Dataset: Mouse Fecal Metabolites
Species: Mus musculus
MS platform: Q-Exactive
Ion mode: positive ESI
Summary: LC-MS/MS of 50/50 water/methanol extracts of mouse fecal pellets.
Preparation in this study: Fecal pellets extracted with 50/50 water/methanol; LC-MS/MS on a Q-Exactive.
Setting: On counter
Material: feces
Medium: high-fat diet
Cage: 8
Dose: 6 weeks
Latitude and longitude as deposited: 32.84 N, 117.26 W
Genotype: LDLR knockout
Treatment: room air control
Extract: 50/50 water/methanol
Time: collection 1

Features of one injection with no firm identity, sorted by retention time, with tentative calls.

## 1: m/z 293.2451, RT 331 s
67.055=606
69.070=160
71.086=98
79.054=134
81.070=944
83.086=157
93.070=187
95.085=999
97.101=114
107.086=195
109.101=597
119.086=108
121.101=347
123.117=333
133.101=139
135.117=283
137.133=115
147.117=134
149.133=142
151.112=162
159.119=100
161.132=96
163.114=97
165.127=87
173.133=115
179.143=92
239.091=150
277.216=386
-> A weak lead: FA 18:3 methyl ester, C19H32O2, [M+H]+. This scan alone may not settle the call. Estimated probability 0.64.
Annotated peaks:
67.055 = C5H7+
69.070 = C5H9+
71.086 = C5H11+
79.054 = C6H7+
81.070 = C6H9+
83.086 = C6H11+
93.070 = C7H9+
95.085 = C7H11+
97.101 = C7H13+
107.086 = C8H11+
109.101 = C8H13+
119.086 = C9H11+
121.101 = C9H13+
123.117 = C9H15+
133.101 = C10H13+
135.117 = C10H15+
137.133 = C10H17+
147.117 = C11H15+
149.133 = C11H17+
151.112 = C10H15O+
161.132 = C12H17+
165.127 = C11H17O+
179.143 = C12H19O+
277.216 = C18H29O2+ (CH4 lost)

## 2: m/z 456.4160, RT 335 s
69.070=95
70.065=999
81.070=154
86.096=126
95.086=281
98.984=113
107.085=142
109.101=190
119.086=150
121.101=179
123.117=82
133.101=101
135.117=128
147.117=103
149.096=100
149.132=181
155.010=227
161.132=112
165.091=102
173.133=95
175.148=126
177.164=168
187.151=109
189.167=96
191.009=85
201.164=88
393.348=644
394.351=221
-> Low-mass fragments fit 173.133 C13H17+, 161.132 C12H17+, 149.132 C11H17+, 147.117 C11H15+, 135.117 C10H15+, 133.101 C10H13+, 123.117 C9H15+, 121.101 C9H13+, 119.086 C9H11+, 109.101 C8H13+, 107.085 C8H11+, 95.086 C7H11+, 86.096 C5H12N+, 81.070 C6H9+, 70.065 C4H8N+, 69.070 C5H9+. Ranked ion formulas (unconfirmed): C26H54N3O3+ 0.11. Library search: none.

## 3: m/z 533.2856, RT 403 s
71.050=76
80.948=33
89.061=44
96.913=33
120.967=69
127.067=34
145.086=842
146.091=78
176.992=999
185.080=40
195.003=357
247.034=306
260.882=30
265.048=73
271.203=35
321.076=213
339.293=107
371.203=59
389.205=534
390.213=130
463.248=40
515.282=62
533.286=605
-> Ion formula probably C24H47NaO9P+.
Annotated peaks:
71.050 = C4H7O+
89.061 = C4H9O2+
145.086 = C7H13O3+
176.992 = C3H7NaO5P+
195.003 = C3H9NaO6P+
247.034 = C7H13NaO6P+
389.205 = C17H35NaO6P+
533.286 = C24H47NaO9P+ (precursor)

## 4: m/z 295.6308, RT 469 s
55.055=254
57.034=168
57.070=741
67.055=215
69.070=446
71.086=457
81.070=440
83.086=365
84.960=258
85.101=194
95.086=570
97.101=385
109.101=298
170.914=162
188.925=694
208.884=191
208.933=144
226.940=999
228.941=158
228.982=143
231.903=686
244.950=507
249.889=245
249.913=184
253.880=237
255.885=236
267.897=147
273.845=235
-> Low-mass fragments fit 95.086 C7H11+, 85.101 C6H13+, 83.086 C6H11+, 81.070 C6H9+, 71.086 C5H11+, 69.070 C5H9+, 67.055 C5H7+, 57.070 C4H9+, 57.034 C3H5O+, 55.055 C4H7+. Formula: undetermined. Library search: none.
